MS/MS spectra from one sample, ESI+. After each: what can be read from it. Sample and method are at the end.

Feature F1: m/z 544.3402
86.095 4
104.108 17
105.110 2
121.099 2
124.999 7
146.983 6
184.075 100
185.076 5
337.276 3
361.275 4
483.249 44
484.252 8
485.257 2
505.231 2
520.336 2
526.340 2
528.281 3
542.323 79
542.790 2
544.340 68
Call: Probably LPC 20:4, C28H50NO7P, as [M+H]+. Observed at 7.3 min.

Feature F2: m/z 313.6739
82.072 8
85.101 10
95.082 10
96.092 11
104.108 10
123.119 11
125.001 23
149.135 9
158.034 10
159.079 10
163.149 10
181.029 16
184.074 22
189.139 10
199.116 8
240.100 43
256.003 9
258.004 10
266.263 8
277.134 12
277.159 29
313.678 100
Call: Low-mass fragments fit 104.108 C5H14NO+, 85.101 C6H13+. Observed at 7.4 min.

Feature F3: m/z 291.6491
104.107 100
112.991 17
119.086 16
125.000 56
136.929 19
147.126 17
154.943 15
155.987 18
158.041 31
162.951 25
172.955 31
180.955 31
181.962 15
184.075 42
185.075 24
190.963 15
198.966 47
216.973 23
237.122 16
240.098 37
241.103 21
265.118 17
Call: Not annotated. Observed at 7.3 min.

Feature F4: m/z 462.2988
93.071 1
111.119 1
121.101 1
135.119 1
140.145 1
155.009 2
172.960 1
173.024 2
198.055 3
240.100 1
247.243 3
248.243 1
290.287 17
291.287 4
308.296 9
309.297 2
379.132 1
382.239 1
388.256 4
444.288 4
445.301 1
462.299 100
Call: Probably LPE O-18:3, C23H44NO6P, as [M+H]+. (p = 0.82). Observed at 7.5 min.
Peaks:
- 93.071: C7H9+
- 121.101: C9H13+
- 135.119: C10H15+
- 140.145: C9H18N+
- 247.243: C18H31+
- 290.287: C20H36N+ (loss of C3H9O6P)
- 308.296: C20H38NO+ (loss of C3H7O5P)
- 382.239: C17H37NO6P+ (loss of C6H8)
- 444.288: C23H43NO5P+ (loss of H2O)
- 462.299: precursor

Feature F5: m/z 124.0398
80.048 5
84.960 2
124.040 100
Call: Ion C6H6NO2+, likely [M+H]+ of C6H5NO2; structure open. (p = 0.85). Observed at 7.4 min.
Peaks:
- 80.048: C5H6N+ (loss of CO2)
- 124.040: precursor
Candidates, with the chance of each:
- nicotinic acid, O=C(O)c1cccnc1 as [M+H]+ 26%
- Isonicotinic acid, O=C(O)c1ccncc1 as [M+H]+ 8%
- pyridin-1-ium-1-carboxylic acid, O=C(O)[n+]1ccccc1 as [M]+ 4%
- something else 62%

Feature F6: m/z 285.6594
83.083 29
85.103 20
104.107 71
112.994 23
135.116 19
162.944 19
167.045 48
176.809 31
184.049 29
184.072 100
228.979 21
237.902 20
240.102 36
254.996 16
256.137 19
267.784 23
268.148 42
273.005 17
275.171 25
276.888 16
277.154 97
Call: Low-mass fragments fit 85.103 C6H13+. Observed at 7.6 min.

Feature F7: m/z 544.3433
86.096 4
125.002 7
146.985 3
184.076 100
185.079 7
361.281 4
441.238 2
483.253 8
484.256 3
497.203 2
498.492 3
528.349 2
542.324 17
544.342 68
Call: A weak lead: LPC 20:4, C28H50NO7P, [M+H]+. (p = 0.51). Observed at 7.2 min.
Peaks:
- 125.002: C2H6O4P+
- 544.342: precursor

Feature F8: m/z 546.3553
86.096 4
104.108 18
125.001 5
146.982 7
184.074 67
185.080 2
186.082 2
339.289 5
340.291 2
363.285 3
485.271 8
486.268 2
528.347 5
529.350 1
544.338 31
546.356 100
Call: Probably LPC 20:3, C28H52NO7P, as [M+H]+. (p = 0.71). Observed at 7.7 min.
Peaks:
- 86.096: C5H12N+
- 104.108: C5H14NO+
- 125.001: C2H6O4P+
- 184.074: C5H15NO4P+
- 339.289: C21H39O3+
- 528.347: C28H51NO6P+ (loss of H2O)
- 546.356: precursor

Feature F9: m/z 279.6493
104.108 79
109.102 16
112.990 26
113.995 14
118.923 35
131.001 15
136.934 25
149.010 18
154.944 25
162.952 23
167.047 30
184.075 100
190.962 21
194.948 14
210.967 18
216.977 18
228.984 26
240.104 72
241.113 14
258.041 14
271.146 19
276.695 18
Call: Unknown. Observed at 7.3 min.

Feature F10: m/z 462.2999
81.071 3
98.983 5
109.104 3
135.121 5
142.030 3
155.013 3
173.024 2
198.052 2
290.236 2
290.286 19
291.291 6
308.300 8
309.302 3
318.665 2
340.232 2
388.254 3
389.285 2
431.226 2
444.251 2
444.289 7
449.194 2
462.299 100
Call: A weak lead: LPE O-18:3, C23H44NO6P, [M+H]+. A better scan would help confirm this. (p = 0.52). Observed at 7.5 min.
Peaks:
- 81.071: C6H9+
- 98.983: H4O4P+
- 198.052: C5H13NO5P+
- 290.286: C20H36N+ (loss of C3H9O6P)
- 340.232: C22H30NO2+ (loss of CH15O4P)
- 389.285: C21H42O4P+ (loss of C2H3NO2)
- 444.289: C23H43NO5P+ (loss of H2O)
- 462.299: precursor

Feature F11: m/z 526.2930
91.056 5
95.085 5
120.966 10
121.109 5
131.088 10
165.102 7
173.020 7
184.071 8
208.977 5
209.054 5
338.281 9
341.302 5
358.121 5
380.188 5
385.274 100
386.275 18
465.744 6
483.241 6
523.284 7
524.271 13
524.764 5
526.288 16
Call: Tentative composition C27H45NO7P+. Observed at 7.2 min.

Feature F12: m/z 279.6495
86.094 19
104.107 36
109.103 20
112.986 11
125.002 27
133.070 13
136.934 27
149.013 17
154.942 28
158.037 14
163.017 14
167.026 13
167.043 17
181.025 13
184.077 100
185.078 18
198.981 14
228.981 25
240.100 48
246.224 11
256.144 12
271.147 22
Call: No annotation. Observed at 7.3 min.

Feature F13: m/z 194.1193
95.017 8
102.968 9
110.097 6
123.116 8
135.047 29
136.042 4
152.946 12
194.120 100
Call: Composition C11H16NO2+; not identified further. A better scan would help confirm this. Observed at 7.2 min.

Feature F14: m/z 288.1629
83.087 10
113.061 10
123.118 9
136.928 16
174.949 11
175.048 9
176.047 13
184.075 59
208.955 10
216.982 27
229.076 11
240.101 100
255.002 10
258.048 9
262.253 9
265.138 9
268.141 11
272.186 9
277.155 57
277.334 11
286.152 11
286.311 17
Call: Low-mass fragments fit 123.118 C9H15+, 83.087 C6H11+. Observed at 7.4 min.

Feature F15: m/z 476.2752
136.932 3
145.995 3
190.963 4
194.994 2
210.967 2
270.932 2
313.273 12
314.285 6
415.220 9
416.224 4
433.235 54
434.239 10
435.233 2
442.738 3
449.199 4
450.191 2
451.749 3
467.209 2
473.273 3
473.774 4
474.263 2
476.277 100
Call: A weak lead: LPE 16:0, C21H44NO7P, [M+Na]+. (p = 0.55). Observed at 7.5 min.
Peaks:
- 313.273: C19H37O3+ (loss of C2H7NNaO4P)
- 415.220: C19H37NaO6P+ (loss of C2H7NO)
- 433.235: C19H39NaO7P+ (loss of C2H5N)
- 476.277: precursor

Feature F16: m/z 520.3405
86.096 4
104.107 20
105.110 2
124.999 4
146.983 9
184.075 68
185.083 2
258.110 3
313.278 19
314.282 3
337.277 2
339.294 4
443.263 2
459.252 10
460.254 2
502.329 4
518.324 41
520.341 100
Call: A weak lead: LPC 18:2, C26H50NO7P, [M+H]+. (p = 0.53). Observed at 7.5 min.
Peaks:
- 86.096: C5H12N+
- 104.107: C5H14NO+
- 124.999: C2H6O4P+
- 258.110: C8H21NO6P+
- 313.278: C19H37O3+
- 502.329: C26H49NO6P+ (loss of H2O)
- 520.341: precursor

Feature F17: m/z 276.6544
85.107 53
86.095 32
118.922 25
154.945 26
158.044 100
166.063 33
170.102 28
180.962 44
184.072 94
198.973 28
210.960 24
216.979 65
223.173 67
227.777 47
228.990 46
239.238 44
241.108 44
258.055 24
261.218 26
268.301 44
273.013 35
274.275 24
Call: Unknown. Observed at 7.5 min.

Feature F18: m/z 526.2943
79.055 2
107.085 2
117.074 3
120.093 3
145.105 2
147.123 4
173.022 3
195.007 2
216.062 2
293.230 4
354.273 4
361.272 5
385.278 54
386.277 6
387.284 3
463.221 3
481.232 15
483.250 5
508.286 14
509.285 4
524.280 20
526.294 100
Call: Ion C27H45NO7P+, likely [M+H]+ of C27H44NO7P; structure open. Likely class: Glycerophospholipids. (p = 0.93). Observed at 7.2 min.
Peaks:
- 79.055: C6H7+
- 107.085: C8H11+
- 173.022: C3H10O6P+
- 216.062: C5H15NO6P+
- 293.230: C22H29+
- 361.272: C23H37O3+ (loss of C4H8NO4P)
- 385.278: C25H37O3+ (loss of C2H8NO4P)
- 481.232: C25H38O7P+ (loss of C2H7N)
- 483.250: C25H40O7P+ (loss of C2H5N)
- 508.286: C27H43NO6P+ (loss of H2O)
- 526.294: precursor

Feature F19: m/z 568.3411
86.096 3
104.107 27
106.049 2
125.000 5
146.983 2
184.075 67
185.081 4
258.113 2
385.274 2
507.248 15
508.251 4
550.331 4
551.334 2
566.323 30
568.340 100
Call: Probably LPC 22:6, C30H50NO7P, as [M+H]+. (p = 0.86). Observed at 7.3 min.
Peaks:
- 86.096: C5H12N+
- 104.107: C5H14NO+
- 125.000: C2H6O4P+
- 185.081: C9H13O4+
- 550.331: C30H49NO6P+ (loss of H2O)
- 568.340: precursor

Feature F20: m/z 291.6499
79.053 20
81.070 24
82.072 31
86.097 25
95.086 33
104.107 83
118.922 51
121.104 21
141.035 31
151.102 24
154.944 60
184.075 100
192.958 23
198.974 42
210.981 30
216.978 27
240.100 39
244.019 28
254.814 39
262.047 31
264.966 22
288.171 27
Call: Low-mass fragments fit 86.097 C5H12N+. Observed at 7.3 min.

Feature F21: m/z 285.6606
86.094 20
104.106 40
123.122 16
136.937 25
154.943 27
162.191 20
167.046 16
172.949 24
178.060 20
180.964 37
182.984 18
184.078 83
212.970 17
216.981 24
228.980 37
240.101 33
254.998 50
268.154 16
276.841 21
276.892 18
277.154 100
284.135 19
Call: No annotation. Observed at 7.6 min.

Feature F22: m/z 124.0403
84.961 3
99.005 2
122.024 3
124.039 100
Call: Composition C6H6NO2+; not identified further. A better scan would help confirm this. Observed at 7.2 min.

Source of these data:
Source: Mus musculus
Mass spectrometer: maXis
Preparation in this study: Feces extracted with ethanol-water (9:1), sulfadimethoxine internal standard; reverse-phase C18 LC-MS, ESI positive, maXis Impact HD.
Genotype: Cd8a knockout
Antibiotics: none
Material: feces
Health: CD8KO
Extract: ethanol-water (9:1)
Time: 11 months
Method: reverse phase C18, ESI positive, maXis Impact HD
Treatment: normal chow diet
Strain: C57Bl/6
Data set: Steatohepatitis progresses to cancer via immunosuppression of HCC directed CD8+ T cells
